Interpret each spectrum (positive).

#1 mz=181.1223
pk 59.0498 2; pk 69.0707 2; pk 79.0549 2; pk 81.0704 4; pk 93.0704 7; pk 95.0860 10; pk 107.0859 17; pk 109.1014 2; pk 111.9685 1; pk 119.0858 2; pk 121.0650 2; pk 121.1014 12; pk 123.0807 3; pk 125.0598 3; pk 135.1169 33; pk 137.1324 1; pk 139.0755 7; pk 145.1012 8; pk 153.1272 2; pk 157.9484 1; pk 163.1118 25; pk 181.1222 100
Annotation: Likely Dihydroactinidiolide, CC1(C)CCCC2(C)OC(=O)C=C12 (C11H16O2, [M+H]+). RT = 7.1 min.
Fragment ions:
  181.1222 = precursor
  163.1118 = C11H15O+ loss of H2O
  153.1272 = C10H17O+ loss of CO
  145.1012 = C11H13+ loss of 2 H2O
  139.0755 = C8H11O2+ loss of C3H6
  135.1169 = C10H15+ loss of CH2O2
  125.0598 = C7H9O2+ loss of C4H8
  123.0807 = C8H11O+ loss of C3H6O
  121.1014 = C9H13+ loss of C2H4O2
  121.0650 = C8H9O+ loss of C3H8O
  119.0858 = C9H11+ loss of C2H6O2
  109.1014 = C8H13+ loss of C3H4O2
  107.0859 = C8H11+ loss of C3H6O2
  95.0860 = C7H11+ loss of C4H6O2
  93.0704 = C7H9+ loss of C4H8O2
  81.0704 = C6H9+
  79.0549 = C6H7+
  69.0707 = C5H9+
  59.0498 = C3H7O+
Candidates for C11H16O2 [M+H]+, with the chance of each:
  Dihydroactinidiolide, CC1(C)CCCC2(C)OC(=O)C=C12 0.83
  something else 0.17

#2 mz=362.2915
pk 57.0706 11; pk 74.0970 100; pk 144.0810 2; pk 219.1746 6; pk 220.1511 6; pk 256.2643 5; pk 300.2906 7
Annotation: Fragments with one fitting formula: 74.0970 C4H12N+. RT = 7.1 min

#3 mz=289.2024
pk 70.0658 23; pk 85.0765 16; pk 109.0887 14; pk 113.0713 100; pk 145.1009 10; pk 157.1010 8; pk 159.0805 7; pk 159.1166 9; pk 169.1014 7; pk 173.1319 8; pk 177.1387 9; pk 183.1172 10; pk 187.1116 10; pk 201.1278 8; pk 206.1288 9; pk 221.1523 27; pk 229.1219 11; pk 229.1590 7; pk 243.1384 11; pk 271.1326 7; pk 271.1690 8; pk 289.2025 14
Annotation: Formula candidates: C16H25N4O+ (64% of fragment height). Fragments with one fitting formula: 113.0713 C5H9N2O+, 85.0765 C4H9N2+. RT = 7.1 min

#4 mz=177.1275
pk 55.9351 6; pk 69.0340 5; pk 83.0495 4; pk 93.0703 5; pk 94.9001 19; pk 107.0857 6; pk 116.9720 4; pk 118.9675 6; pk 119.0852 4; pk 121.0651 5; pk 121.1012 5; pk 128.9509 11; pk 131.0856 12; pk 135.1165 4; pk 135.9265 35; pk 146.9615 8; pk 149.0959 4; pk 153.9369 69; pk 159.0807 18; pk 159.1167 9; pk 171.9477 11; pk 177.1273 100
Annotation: Ion C12H17O+, likely [M+H]+ of C12H16O; structure open. Much of the strong signal is not assigned to this ion. RT = 7.1 min

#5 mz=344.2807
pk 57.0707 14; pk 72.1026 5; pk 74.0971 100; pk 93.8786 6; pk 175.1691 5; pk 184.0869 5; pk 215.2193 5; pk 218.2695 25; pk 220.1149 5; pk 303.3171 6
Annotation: Formula candidates: C19H38NO4+ (29% of fragment height). Fragments with one fitting formula: 74.0971 C4H12N+. RT = 7.1 min

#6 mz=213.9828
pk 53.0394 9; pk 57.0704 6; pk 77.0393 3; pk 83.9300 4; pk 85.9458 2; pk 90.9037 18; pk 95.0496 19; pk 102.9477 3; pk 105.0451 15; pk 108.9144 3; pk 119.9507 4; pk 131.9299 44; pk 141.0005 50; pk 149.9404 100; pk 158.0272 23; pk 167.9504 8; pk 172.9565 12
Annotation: Reads as inorganic or metal-containing ion. This scan alone may not settle the call. RT = 7.1 min

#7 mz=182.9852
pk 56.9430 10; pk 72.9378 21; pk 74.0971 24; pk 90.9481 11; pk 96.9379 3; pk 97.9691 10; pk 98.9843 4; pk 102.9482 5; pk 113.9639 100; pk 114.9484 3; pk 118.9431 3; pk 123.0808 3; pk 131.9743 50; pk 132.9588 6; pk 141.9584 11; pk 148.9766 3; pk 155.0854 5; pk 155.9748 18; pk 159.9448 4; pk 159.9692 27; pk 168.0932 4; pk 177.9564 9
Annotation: Reads as inorganic or metal-containing ion. RT = 7.1 min

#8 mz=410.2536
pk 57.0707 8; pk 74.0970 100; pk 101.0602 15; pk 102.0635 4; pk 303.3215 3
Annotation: Tentative composition C22H36NO6+. RT = 7.1 min.
Fragment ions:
  101.0602 = C5H9O2+
  74.0970 = C4H12N+
  57.0707 = C4H9+
Candidates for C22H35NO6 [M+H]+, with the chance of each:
  CCCCNC(=O)C1OC2OC3(CCCCC3)OC2C2OC3(CCCCC3)OC12 0.28
  something else 0.72

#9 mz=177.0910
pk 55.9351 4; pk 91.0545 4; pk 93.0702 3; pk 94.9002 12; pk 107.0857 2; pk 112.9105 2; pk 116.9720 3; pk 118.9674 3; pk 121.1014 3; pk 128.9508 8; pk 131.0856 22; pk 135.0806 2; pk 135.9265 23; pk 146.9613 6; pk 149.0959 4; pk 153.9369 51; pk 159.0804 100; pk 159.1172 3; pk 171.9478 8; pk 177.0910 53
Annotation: Ion C11H13O2+, likely [M+H]+ of C11H12O2; structure open. RT = 7.1 min.
Fragment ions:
  177.0910 = precursor
  159.0804 = C11H11O+ loss of H2O
  131.0856 = C10H11+ loss of CH2O2

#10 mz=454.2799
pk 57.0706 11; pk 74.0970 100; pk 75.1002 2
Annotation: Tentative composition C24H40NO7+. This scan alone may not settle the call. RT = 7.2 min.
Fragment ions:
  74.0970 = C4H12N+
  57.0706 = C4H9+

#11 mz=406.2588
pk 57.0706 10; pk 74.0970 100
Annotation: Ion C23H36NO5+, likely [M+H]+ of C23H35NO5; structure open. RT = 7.2 min.
Fragment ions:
  74.0970 = C4H12N+
  57.0706 = C4H9+

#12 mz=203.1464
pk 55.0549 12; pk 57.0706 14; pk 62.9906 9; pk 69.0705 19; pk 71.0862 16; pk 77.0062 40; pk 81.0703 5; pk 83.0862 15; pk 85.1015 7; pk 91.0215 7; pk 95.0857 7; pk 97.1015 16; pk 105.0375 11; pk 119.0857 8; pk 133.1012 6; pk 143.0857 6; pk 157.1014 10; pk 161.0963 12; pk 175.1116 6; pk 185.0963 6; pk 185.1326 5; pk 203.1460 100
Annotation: Tentative composition C11H23OS+. RT = 7.2 min.
Fragment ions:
  203.1460 = precursor
  105.0375 = C4H9OS+ loss of C7H14
  97.1015 = C7H13+
  95.0857 = C7H11+
  91.0215 = C3H7OS+
  85.1015 = C6H13+
  83.0862 = C6H11+
  81.0703 = C6H9+
  77.0062 = C2H5OS+
  71.0862 = C5H11+
  69.0705 = C5H9+
  62.9906 = CH3OS+
  57.0706 = C4H9+
  55.0549 = C4H7+
Candidates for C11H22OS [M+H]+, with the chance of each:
  CCCCCCCCCCC=S=O (in silico) 0.17
  something else 0.83

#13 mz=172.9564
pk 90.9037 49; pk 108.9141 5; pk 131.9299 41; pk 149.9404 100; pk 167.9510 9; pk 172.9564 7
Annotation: Reads as inorganic or metal-containing ion. RT = 7.2 min

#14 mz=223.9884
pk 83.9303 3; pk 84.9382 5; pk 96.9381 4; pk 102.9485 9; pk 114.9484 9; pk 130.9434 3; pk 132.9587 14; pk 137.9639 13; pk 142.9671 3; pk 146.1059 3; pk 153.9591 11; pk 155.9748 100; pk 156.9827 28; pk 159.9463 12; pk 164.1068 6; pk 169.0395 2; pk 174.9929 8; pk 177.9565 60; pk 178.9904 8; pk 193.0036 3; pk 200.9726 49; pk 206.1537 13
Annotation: Reads as inorganic or metal-containing ion. RT = 7.2 min

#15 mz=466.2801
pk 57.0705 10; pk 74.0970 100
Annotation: Formula candidates: C25H40NO7+ (69% of fragment height). If C25H40NO7+: peaks explained: 74.0970 C4H12N+, 57.0705 C4H9+. RT = 7.2 min

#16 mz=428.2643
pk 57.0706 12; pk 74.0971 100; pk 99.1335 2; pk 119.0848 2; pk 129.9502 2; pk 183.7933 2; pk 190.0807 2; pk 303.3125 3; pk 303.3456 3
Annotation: Tentative composition C22H38NO7+. RT = 7.3 min.
Fragment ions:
  74.0971 = C4H12N+
  57.0706 = C4H9+

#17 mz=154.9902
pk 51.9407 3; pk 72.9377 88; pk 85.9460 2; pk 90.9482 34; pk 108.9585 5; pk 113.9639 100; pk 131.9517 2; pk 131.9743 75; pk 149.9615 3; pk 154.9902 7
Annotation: Reads as inorganic or metal-containing ion. RT = 7.3 min

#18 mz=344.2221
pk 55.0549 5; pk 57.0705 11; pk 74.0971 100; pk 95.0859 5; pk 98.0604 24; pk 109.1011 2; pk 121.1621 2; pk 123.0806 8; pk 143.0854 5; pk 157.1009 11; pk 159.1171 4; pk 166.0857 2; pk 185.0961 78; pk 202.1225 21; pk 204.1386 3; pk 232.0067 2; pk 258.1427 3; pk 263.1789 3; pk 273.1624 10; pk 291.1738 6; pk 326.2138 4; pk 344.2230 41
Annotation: Tentative composition C21H30NO3+. RT = 7.4 min.
Fragment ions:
  344.2230 = precursor
  202.1225 = C13H16NO+
  185.0961 = C13H13O+
  159.1171 = C12H15+
  157.1009 = C12H13+
  143.0854 = C11H11+
  123.0806 = C8H11O+
  98.0604 = C5H8NO+
  95.0859 = C7H11+
  74.0971 = C4H12N+
  57.0705 = C4H9+
  55.0549 = C4H7+

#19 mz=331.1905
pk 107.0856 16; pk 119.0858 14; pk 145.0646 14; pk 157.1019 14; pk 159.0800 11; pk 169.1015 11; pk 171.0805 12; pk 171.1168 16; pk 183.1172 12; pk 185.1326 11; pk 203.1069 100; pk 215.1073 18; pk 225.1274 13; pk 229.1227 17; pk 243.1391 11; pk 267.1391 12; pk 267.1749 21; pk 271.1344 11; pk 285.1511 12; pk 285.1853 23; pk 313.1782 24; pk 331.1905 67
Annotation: [M+H]+ of C20H26O4; best candidate, uncertain: 15-Hydroxy-7-oxodehydroabietic acid, CC(C)(O)c1ccc2c(c1)C(=O)CC1C(C)(C(=O)O)CCCC21C. RT = 7.4 min.
Fragment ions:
  331.1905 = precursor
  285.1853 = C19H25O2+ loss of CH2O2
  271.1344 = C17H19O3+ loss of C3H8O
  267.1749 = C19H23O+ loss of CH2O2 + H2O
  267.1391 = C18H19O2+ loss of C2H8O2
  243.1391 = C16H19O2+ loss of C4H8O2
  229.1227 = C15H17O2+
  225.1274 = C16H17O+
  215.1073 = C14H15O2+
  203.1069 = C13H15O2+
  185.1326 = C14H17+
  183.1172 = C14H15+
  171.1168 = C13H15+
  171.0805 = C12H11O+
  169.1015 = C13H13+
  159.0800 = C11H11O+
  157.1019 = C12H13+
  145.0646 = C10H9O+
  119.0858 = C9H11+
  107.0856 = C8H11+
Candidates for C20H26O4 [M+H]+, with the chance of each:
  15-Hydroxy-7-oxodehydroabietic acid, CC(C)(O)c1ccc2c(c1)C(=O)CC1C(C)(C(=O)O)CCCC21C 0.50
  something else 0.50

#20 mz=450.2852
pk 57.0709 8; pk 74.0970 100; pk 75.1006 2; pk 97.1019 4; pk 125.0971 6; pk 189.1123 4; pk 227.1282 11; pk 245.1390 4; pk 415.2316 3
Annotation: Formula candidates: C25H40NO6+ (63% of fragment height). If C25H40NO6+: fragments: 227.1282 C12H19O4+, 189.1123 C9H17O4+, 125.0971 C8H13O+, 74.0970 C4H12N+, 57.0709 C4H9+. RT = 7.5 min

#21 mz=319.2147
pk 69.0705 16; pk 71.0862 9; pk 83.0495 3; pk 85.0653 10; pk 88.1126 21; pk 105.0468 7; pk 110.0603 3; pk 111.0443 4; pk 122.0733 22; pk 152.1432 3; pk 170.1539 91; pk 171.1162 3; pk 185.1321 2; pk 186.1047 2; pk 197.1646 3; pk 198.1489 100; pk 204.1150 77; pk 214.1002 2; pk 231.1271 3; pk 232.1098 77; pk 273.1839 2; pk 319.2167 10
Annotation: Fragments with one fitting formula: 88.1126 C5H14N+, 85.0653 C5H9O+, 71.0862 C5H11+, 69.0705 C5H9+. RT = 7.5 min

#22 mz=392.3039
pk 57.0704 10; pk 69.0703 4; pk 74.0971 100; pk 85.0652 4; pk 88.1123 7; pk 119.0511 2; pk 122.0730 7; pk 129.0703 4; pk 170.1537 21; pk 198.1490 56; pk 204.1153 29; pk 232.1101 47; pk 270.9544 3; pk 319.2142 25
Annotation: Fragments with one fitting formula: 88.1123 C5H14N+, 74.0971 C4H12N+, 57.0704 C4H9+. RT = 7.5 min

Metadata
Source given for the study: environmental samples
Acquired on: Q Exactive
Preparation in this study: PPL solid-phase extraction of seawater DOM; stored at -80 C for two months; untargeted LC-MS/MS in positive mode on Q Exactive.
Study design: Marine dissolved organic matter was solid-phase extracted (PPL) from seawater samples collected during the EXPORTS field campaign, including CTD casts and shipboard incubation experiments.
Method: LC-MS/MS positive mode, Q Exactive
Setting: shipboard incubation experiment
Material: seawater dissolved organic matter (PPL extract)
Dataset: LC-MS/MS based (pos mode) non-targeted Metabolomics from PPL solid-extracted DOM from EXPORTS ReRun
Tags: dom, EXPORTS, Marine Metabolomics
